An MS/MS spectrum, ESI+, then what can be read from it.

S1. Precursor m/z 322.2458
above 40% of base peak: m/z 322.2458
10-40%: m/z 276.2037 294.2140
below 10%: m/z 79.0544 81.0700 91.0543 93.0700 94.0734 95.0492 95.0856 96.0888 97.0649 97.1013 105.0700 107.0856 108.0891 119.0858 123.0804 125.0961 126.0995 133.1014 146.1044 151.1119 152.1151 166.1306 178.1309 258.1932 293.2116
Ion C20H33O3+, likely [M+H]+ of C20H32O3; structure open. What was isolated is the M+1 isotope of that ion. Retention 788 s.

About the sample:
Study organism: Solanum lycopersicum
Instrument: Q Exactive
Method: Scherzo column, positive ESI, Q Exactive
Extract: methanol-water (1:1)
Dataset: Tomato Endophyte Positive Mode
